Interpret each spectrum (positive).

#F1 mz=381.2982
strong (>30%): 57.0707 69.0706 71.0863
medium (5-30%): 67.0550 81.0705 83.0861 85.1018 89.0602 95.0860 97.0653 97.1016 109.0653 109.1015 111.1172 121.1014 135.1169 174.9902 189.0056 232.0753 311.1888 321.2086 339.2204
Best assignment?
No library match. No formula scored well. By mass alone: 135.1169 C10H15+, 121.1014 C9H13+, 111.1172 C8H15+, 109.1015 C8H13+, 109.0653 C7H9O+, 97.1016 C7H13+, 97.0653 C6H9O+, 95.0860 C7H11+, 89.0602 C4H9O2+, 85.1018 C6H13+, 83.0861 C6H11+, 81.0705 C6H9+, 71.0863 C5H11+, 69.0706 C5H9+, 67.0550 C5H7+, 57.0707 C4H9+. Often a marker: 89.0602 (polyethylene glycol unit); isomers are possible. Retention 3156 s.

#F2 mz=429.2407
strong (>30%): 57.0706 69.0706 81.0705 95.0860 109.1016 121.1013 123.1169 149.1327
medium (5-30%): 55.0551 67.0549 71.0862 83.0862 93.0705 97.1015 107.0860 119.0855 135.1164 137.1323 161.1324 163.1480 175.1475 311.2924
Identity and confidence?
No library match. No formula scored well. By mass alone: 149.1327 C11H17+, 123.1169 C9H15+, 121.1013 C9H13+, 119.0855 C9H11+, 109.1016 C8H13+, 107.0860 C8H11+, 97.1015 C7H13+, 95.0860 C7H11+, 93.0705 C7H9+, 83.0862 C6H11+, 81.0705 C6H9+, 71.0862 C5H11+, 69.0706 C5H9+, 67.0549 C5H7+, 57.0706 C4H9+, 55.0551 C4H7+. Retention 3157 s.

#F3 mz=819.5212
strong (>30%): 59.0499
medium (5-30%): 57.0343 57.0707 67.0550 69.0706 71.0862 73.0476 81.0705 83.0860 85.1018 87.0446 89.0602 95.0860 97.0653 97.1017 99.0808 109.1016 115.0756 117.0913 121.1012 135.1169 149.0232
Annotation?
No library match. No formula scored well. By mass alone: 135.1169 C10H15+, 121.1012 C9H13+, 117.0913 C6H13O2+, 115.0756 C6H11O2+, 109.1016 C8H13+, 99.0808 C6H11O+, 97.1017 C7H13+, 97.0653 C6H9O+, 95.0860 C7H11+, 89.0602 C4H9O2+, 87.0446 C4H7O2+, 85.1018 C6H13+, 83.0860 C6H11+, 81.0705 C6H9+, 71.0862 C5H11+, 69.0706 C5H9+, 67.0550 C5H7+, 59.0499 C3H7O+, 57.0707 C4H9+, 57.0343 C3H5O+. Retention 3160 s.

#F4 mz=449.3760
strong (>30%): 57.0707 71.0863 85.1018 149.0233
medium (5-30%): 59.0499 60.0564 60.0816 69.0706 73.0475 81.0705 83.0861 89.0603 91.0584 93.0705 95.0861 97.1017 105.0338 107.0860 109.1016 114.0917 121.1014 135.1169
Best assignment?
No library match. No formula scored well. By mass alone: 135.1169 C10H15+, 121.1014 C9H13+, 114.0917 C6H12NO+, 109.1016 C8H13+, 107.0860 C8H11+, 97.1017 C7H13+, 95.0861 C7H11+, 93.0705 C7H9+, 89.0603 C4H9O2+, 85.1018 C6H13+, 83.0861 C6H11+, 81.0705 C6H9+, 71.0863 C5H11+, 69.0706 C5H9+, 60.0816 C3H10N+, 59.0499 C3H7O+, 57.0707 C4H9+. Often a marker: 89.0603 (polyethylene glycol unit); isomers are possible. Retention 3160 s.

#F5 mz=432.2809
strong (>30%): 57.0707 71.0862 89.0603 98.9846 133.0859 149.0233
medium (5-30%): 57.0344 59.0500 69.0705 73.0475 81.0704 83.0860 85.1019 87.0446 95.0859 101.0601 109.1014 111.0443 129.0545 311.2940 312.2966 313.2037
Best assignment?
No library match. No formula scored well. By mass alone: 111.0443 C6H7O2+, 109.1014 C8H13+, 101.0601 C5H9O2+, 95.0859 C7H11+, 89.0603 C4H9O2+, 87.0446 C4H7O2+, 85.1019 C6H13+, 83.0860 C6H11+, 81.0704 C6H9+, 71.0862 C5H11+, 69.0705 C5H9+, 59.0500 C3H7O+, 57.0707 C4H9+. Often a marker: 89.0603 (polyethylene glycol unit); isomers are possible. Retention 3162 s.

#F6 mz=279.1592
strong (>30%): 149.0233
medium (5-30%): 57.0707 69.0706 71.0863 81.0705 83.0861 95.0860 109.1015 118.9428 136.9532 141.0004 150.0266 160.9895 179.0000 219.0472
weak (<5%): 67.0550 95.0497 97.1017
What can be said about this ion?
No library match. No formula scored well. By mass alone: 109.1015 C8H13+, 95.0860 C7H11+, 83.0861 C6H11+, 81.0705 C6H9+, 71.0863 C5H11+, 69.0706 C5H9+, 57.0707 C4H9+. Retention 3162 s.

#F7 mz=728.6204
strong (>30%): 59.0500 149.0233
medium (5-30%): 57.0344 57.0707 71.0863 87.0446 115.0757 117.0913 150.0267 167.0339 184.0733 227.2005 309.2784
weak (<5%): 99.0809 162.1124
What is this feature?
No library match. No formula scored well. By mass alone: 117.0913 C6H13O2+, 115.0757 C6H11O2+, 87.0446 C4H7O2+, 71.0863 C5H11+, 59.0500 C3H7O+. Retention 3163 s.

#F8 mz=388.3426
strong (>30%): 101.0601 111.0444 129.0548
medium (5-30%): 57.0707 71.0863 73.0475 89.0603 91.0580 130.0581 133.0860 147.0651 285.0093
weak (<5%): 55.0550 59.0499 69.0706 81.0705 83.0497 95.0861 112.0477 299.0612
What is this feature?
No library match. No formula scored well. By mass alone: 129.0548 C6H9O3+, 111.0444 C6H7O2+, 101.0601 C5H9O2+, 89.0603 C4H9O2+, 71.0863 C5H11+, 57.0707 C4H9+. Often a marker: 89.0603 (polyethylene glycol unit); isomers are possible. Retention 3163 s.

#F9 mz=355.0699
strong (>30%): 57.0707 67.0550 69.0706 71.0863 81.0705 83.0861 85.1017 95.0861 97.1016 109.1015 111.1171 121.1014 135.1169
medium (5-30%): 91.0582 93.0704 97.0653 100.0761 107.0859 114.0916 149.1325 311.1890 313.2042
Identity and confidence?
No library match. No formula scored well. By mass alone: 149.1325 C11H17+, 135.1169 C10H15+, 121.1014 C9H13+, 114.0916 C6H12NO+, 111.1171 C8H15+, 109.1015 C8H13+, 107.0859 C8H11+, 100.0761 C5H10NO+, 97.1016 C7H13+, 97.0653 C6H9O+, 95.0861 C7H11+, 93.0704 C7H9+, 85.1017 C6H13+, 83.0861 C6H11+, 81.0705 C6H9+, 71.0863 C5H11+, 69.0706 C5H9+, 67.0550 C5H7+, 57.0707 C4H9+. Retention 3164 s.

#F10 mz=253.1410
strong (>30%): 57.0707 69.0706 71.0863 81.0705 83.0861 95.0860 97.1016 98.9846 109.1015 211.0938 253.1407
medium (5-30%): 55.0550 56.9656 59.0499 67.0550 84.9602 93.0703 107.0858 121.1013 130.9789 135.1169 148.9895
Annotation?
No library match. No formula scored well. By mass alone: 109.1015 C8H13+, 97.1016 C7H13+, 95.0860 C7H11+, 83.0861 C6H11+, 81.0705 C6H9+, 71.0863 C5H11+, 69.0706 C5H9+, 67.0550 C5H7+, 59.0499 C3H7O+, 57.0707 C4H9+, 55.0550 C4H7+. Retention 3164 s.

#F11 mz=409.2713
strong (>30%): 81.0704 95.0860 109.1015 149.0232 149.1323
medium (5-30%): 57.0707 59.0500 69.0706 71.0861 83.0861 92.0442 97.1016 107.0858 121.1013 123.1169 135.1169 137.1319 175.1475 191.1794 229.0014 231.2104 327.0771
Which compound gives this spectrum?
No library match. No formula scored well. By mass alone: 135.1169 C10H15+, 123.1169 C9H15+, 121.1013 C9H13+, 109.1015 C8H13+, 107.0858 C8H11+, 97.1016 C7H13+, 95.0860 C7H11+, 83.0861 C6H11+, 81.0704 C6H9+, 71.0861 C5H11+, 69.0706 C5H9+, 59.0500 C3H7O+, 57.0707 C4H9+. Retention 3164 s.

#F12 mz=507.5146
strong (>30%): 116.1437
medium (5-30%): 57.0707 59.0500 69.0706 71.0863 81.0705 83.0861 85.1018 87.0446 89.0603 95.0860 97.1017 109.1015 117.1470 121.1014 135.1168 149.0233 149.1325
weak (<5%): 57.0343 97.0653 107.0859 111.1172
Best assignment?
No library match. No formula scored well. By mass alone: 149.1325 C11H17+, 135.1168 C10H15+, 121.1014 C9H13+, 116.1437 C7H18N+, 109.1015 C8H13+, 97.1017 C7H13+, 95.0860 C7H11+, 89.0603 C4H9O2+, 87.0446 C4H7O2+, 85.1018 C6H13+, 83.0861 C6H11+, 81.0705 C6H9+, 71.0863 C5H11+, 69.0706 C5H9+, 59.0500 C3H7O+, 57.0707 C4H9+. Retention 3165 s.

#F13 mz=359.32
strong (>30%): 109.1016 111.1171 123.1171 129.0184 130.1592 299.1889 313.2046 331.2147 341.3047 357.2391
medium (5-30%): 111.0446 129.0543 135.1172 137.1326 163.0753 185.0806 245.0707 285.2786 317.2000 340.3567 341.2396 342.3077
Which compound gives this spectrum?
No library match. No formula scored well. By mass alone: 137.1326 C10H17+, 135.1172 C10H15+, 130.1592 C8H20N+, 123.1171 C9H15+, 111.1171 C8H15+, 111.0446 C6H7O2+, 109.1016 C8H13+. Retention 3165 s.

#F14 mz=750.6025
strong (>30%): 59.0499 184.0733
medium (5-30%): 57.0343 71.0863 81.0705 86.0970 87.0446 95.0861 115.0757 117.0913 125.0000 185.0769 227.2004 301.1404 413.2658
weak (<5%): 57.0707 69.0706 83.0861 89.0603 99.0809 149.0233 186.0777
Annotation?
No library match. No formula scored well. By mass alone: 117.0913 C6H13O2+, 115.0757 C6H11O2+, 95.0861 C7H11+, 87.0446 C4H7O2+, 86.0970 C5H12N+, 81.0705 C6H9+, 71.0863 C5H11+, 59.0499 C3H7O+, 57.0343 C3H5O+. Retention 3166 s.

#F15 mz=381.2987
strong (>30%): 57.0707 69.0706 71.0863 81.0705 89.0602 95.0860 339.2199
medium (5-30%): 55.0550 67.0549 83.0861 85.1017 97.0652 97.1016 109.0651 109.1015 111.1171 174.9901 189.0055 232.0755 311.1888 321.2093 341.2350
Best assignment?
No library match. No formula scored well. By mass alone: 111.1171 C8H15+, 109.1015 C8H13+, 109.0651 C7H9O+, 97.1016 C7H13+, 97.0652 C6H9O+, 95.0860 C7H11+, 89.0602 C4H9O2+, 85.1017 C6H13+, 83.0861 C6H11+, 81.0705 C6H9+, 71.0863 C5H11+, 69.0706 C5H9+, 67.0549 C5H7+, 57.0707 C4H9+, 55.0550 C4H7+. Often a marker: 89.0602 (polyethylene glycol unit); isomers are possible. Retention 3169 s.

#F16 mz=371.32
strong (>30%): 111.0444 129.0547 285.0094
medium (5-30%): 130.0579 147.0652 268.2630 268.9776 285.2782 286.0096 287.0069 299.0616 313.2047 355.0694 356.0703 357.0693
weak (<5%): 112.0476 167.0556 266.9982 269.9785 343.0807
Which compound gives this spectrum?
Reads as siloxane background ion. A better scan would help confirm this. Estimated probability 0.93. Retention 3171 s.

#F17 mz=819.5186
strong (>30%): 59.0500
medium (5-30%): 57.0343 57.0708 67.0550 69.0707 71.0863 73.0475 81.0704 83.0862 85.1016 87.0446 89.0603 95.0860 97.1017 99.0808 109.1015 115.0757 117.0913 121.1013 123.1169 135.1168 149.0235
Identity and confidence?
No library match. No formula scored well. By mass alone: 135.1168 C10H15+, 123.1169 C9H15+, 121.1013 C9H13+, 117.0913 C6H13O2+, 115.0757 C6H11O2+, 109.1015 C8H13+, 99.0808 C6H11O+, 97.1017 C7H13+, 95.0860 C7H11+, 89.0603 C4H9O2+, 87.0446 C4H7O2+, 85.1016 C6H13+, 83.0862 C6H11+, 81.0704 C6H9+, 71.0863 C5H11+, 69.0707 C5H9+, 67.0550 C5H7+, 59.0500 C3H7O+, 57.0343 C3H5O+. Retention 3171 s.

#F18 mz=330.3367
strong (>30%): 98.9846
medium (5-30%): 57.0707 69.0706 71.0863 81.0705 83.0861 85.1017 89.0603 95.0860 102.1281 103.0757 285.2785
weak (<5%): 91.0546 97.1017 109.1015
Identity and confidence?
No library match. No formula scored well. By mass alone: 103.0757 C5H11O2+, 102.1281 C6H16N+, 95.0860 C7H11+, 89.0603 C4H9O2+, 85.1017 C6H13+, 83.0861 C6H11+, 81.0705 C6H9+, 71.0863 C5H11+, 69.0706 C5H9+, 57.0707 C4H9+. Retention 3171 s.

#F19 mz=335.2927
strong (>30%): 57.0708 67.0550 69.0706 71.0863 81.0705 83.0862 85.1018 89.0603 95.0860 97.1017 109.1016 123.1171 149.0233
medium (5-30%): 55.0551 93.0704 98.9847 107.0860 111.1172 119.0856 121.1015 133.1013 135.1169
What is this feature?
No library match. No formula scored well. By mass alone: 135.1169 C10H15+, 133.1013 C10H13+, 123.1171 C9H15+, 121.1015 C9H13+, 119.0856 C9H11+, 111.1172 C8H15+, 109.1016 C8H13+, 107.0860 C8H11+, 97.1017 C7H13+, 95.0860 C7H11+, 93.0704 C7H9+, 89.0603 C4H9O2+, 85.1018 C6H13+, 83.0862 C6H11+, 81.0705 C6H9+, 71.0863 C5H11+, 69.0706 C5H9+, 67.0550 C5H7+. Often a marker: 89.0603 (polyethylene glycol unit); isomers are possible. Retention 3172 s.

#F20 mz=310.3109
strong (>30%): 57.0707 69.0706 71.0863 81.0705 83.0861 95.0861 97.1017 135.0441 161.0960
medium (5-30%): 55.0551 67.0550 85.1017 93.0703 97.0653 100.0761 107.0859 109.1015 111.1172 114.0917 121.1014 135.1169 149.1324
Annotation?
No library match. No formula scored well. By mass alone: 114.0917 C6H12NO+, 111.1172 C8H15+, 109.1015 C8H13+, 107.0859 C8H11+, 100.0761 C5H10NO+, 97.1017 C7H13+, 97.0653 C6H9O+, 95.0861 C7H11+, 93.0703 C7H9+, 85.1017 C6H13+, 83.0861 C6H11+, 81.0705 C6H9+, 71.0863 C5H11+, 69.0706 C5H9+, 67.0550 C5H7+, 57.0707 C4H9+. Retention 3172 s.

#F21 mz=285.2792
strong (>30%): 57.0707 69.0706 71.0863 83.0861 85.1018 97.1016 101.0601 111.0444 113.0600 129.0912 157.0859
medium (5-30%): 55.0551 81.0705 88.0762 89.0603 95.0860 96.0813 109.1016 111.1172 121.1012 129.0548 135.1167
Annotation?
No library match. No formula scored well. By mass alone: 129.0912 C7H13O2+, 111.1172 C8H15+, 101.0601 C5H9O2+, 97.1016 C7H13+, 89.0603 C4H9O2+, 85.1018 C6H13+, 83.0861 C6H11+, 81.0705 C6H9+, 71.0863 C5H11+, 69.0706 C5H9+, 57.0707 C4H9+. Often a marker: 89.0603 (polyethylene glycol unit); isomers are possible. Retention 3172 s.

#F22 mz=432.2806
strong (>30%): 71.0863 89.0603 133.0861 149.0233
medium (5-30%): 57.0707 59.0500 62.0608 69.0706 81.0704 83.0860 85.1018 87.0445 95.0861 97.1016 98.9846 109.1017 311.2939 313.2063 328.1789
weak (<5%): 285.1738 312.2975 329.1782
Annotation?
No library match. No formula scored well. By mass alone: 109.1017 C8H13+, 97.1016 C7H13+, 95.0861 C7H11+, 89.0603 C4H9O2+, 87.0445 C4H7O2+, 85.1018 C6H13+, 83.0860 C6H11+, 81.0704 C6H9+, 71.0863 C5H11+, 69.0706 C5H9+, 62.0608 C2H8NO+, 59.0500 C3H7O+, 57.0707 C4H9+. Often a marker: 89.0603 (polyethylene glycol unit); isomers are possible. Retention 3173 s.

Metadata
Sample origin: Theonella swinhoei
Acquired on: Q Exactive
Preparation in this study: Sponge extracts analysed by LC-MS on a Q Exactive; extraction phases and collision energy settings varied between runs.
Study: Theonella swinhoei (white chemotype)
